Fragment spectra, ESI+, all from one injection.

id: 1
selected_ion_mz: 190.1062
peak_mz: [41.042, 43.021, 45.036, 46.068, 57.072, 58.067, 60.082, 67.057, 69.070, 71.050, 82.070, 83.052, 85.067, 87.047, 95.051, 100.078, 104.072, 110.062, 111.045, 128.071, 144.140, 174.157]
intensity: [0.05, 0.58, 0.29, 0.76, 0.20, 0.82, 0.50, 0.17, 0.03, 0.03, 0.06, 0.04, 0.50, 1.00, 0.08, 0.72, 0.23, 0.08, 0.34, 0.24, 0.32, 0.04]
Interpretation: Ion formula C8H16NO4+; adduct and structure open. Much of the strong signal is not assigned to this ion. RT 359 s.

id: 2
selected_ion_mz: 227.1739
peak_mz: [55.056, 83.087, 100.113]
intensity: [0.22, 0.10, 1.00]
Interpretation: Ion C12H23N2O2+, likely [M+H]+ of C12H22N2O2; structure open. RT 359 s.
Peak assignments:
m/z 100.113 C6H14N+
m/z 83.087 C6H11+

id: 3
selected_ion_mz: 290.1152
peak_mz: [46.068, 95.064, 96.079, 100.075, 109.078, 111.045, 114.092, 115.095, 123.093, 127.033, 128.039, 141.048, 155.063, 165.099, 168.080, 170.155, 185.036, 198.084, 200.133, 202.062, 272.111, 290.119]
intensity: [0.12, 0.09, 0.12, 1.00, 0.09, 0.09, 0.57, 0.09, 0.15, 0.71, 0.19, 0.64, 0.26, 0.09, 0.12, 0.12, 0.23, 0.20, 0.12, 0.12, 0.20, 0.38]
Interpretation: Low-mass fragments fit 123.093 C7H11N2+, 109.078 C6H9N2+. RT 359 s.

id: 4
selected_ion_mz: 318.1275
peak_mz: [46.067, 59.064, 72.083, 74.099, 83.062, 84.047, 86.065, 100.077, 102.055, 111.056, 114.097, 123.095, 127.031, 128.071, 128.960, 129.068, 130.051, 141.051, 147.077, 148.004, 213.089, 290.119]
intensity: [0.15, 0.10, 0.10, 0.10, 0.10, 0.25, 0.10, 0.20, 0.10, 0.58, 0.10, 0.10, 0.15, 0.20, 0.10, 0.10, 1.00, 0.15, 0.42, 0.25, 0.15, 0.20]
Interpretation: Low-mass fragments fit 111.056 C5H7N2O+, 102.055 C4H8NO2+, 83.062 C4H7N2+. Tentative formulas, best first: C12H20N3O7+, score 0.32. RT 359 s.

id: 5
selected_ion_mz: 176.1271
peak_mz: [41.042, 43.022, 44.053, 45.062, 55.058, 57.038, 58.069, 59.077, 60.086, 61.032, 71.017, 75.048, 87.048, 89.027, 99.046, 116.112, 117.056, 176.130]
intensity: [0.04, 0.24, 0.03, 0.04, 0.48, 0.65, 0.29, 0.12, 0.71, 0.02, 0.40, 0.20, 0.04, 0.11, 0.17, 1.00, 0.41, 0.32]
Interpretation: Mass differences fit C3H9N to 117.056. RT 360 s.

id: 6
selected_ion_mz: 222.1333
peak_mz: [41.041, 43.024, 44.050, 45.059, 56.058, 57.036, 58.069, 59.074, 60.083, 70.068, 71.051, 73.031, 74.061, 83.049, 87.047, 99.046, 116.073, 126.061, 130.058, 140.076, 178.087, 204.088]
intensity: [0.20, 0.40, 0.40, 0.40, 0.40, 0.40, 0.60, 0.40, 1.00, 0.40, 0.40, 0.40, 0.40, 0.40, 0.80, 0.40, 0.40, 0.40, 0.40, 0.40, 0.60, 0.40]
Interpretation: Mass differences fit C6H10O5 to 60.083. Low-mass fragments fit 74.061 C3H8NO+, 71.051 C4H7O+, 44.050 C2H6N+. RT 360 s.

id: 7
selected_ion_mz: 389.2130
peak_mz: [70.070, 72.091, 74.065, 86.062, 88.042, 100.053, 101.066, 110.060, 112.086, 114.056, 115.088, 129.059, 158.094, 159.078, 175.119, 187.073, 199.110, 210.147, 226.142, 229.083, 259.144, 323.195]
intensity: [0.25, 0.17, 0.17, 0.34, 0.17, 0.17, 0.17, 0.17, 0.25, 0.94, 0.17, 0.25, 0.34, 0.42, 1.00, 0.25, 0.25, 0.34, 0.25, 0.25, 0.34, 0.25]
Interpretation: Low-mass fragments fit 115.088 C5H11N2O+, 114.056 C5H8NO2+, 86.062 C4H8NO+. RT 360 s.

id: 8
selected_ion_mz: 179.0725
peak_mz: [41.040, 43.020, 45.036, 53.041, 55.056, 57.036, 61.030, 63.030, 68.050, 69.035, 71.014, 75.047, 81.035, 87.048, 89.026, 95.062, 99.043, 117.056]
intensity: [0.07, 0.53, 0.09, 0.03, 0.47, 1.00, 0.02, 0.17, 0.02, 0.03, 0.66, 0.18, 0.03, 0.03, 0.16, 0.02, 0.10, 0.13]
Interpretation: Ion formula C7H15O3S+; adduct and structure open. Much of the strong signal is not assigned to this ion. RT 360 s.

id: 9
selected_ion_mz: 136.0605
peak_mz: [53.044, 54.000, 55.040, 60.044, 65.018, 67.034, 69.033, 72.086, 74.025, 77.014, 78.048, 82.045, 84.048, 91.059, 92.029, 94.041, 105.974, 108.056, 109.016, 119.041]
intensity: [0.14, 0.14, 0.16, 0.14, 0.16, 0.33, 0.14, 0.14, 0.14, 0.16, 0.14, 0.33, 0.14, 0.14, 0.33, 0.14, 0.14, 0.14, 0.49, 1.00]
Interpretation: Ion formula C5H6N5+; adduct and structure open. Much of the strong signal is not assigned to this ion. RT 361 s.

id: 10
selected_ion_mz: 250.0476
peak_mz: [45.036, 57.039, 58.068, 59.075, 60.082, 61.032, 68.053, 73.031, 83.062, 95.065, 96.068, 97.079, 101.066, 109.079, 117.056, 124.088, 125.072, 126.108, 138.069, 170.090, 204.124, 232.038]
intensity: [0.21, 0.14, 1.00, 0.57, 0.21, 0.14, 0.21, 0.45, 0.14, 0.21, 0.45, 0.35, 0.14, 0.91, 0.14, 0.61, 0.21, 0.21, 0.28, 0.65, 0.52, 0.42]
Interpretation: Low-mass fragments fit 60.082 C3H10N+. RT 361 s.

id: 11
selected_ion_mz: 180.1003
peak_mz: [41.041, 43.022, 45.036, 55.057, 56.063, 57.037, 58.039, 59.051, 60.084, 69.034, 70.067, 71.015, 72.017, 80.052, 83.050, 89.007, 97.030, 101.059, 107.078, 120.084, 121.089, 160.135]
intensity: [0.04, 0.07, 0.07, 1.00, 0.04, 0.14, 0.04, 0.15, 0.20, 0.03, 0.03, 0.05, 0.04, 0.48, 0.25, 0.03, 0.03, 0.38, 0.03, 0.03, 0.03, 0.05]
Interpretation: Low-mass fragments fit 59.051 C3H7O+. RT 363 s.

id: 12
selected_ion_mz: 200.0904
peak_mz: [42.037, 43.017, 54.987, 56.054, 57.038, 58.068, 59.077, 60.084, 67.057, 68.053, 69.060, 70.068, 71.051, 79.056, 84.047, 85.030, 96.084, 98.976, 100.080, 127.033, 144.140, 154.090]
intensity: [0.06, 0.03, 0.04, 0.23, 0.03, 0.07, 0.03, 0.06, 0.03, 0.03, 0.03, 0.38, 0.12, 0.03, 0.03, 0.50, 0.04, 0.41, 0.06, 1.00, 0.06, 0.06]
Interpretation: Ion formula probably C9H14NO4+. Much of the strong signal is not assigned to this ion. RT 363 s.

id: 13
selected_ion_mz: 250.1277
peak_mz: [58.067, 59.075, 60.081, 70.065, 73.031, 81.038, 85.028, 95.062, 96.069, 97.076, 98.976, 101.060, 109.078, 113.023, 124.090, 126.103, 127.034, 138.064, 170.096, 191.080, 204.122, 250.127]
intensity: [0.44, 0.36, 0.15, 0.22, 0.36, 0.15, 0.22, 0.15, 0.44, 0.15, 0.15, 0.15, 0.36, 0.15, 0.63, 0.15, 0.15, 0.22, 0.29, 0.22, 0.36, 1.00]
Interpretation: Mass differences fit C6H12O6 to 70.065. Low-mass fragments fit 109.078 C6H9N2+, 95.062 C5H7N2+, 70.065 C4H8N+, 60.081 C3H10N+, 58.067 C3H8N+. Possible markers: 70.065 (proline immonium). RT 363 s.

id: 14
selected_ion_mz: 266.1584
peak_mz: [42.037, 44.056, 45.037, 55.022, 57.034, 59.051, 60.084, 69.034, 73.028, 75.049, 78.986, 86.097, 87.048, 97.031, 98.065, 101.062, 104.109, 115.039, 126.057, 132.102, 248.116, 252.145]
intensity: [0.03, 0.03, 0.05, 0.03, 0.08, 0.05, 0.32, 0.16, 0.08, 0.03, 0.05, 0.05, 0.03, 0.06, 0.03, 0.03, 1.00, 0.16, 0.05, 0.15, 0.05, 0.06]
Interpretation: Ion formula probably C11H24NO6+. This spectrum alone may not be enough to confirm it. RT 363 s.
Candidates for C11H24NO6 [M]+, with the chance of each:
0.26 C[N+](C)(C)CCOC1OC(CO)C(O)C(O)C1O
0.03 C[N+](C)(C)CCOCC1OC(O)C(O)C(O)C1O
0.71 none of these
Peak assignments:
m/z 252.145 C10H22NO6+
m/z 132.102 C6H14NO2+
m/z 126.057 C6H8NO2+
m/z 115.039 C5H7O3+
m/z 104.109 C5H14NO+
m/z 86.097 C5H12N+
m/z 73.028 C3H5O2+
m/z 69.034 C4H5O+
m/z 59.051 C3H7O+
m/z 57.034 C3H5O+

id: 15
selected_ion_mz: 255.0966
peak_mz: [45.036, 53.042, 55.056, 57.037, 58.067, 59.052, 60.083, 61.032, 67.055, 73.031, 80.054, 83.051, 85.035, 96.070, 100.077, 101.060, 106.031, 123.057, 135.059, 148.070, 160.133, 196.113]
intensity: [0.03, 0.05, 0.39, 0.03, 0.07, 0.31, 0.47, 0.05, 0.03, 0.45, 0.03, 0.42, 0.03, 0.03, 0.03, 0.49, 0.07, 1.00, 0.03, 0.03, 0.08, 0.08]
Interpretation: [M]+ of C11H15N2O5; a weak lead is Nicotinamide riboside, NC(=O)c1ccc[n+](C2OC(CO)C(O)C2O)c1 or something close to it. RT 363 s.
Candidates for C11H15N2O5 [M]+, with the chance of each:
0.50 Nicotinamide riboside, NC(=O)c1ccc[n+](C2OC(CO)C(O)C2O)c1
0.50 none of these
Peak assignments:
m/z 123.057 C6H7N2O+
m/z 106.031 C6H4NO+
m/z 101.060 C5H9O2+
m/z 83.051 C5H7O+
m/z 58.067 C3H8N+
m/z 55.056 C4H7+

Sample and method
Organism: Haliotis discus hannai
Acquired on: ABI Sciex 5600 TripleTOF
Method: positive ion mode, HILIC
Treatment: 31 °C acute heat for 3 hours
Acclimation: 30 °C for 62 days
Material: hepatopancreas
Run details: heat exposure: group H exposure to 31°C for 3hours; chromatography: HILIC; Acquity UPLC BEH Amide (100 x 2.1mm, 1.7µm)
Dataset: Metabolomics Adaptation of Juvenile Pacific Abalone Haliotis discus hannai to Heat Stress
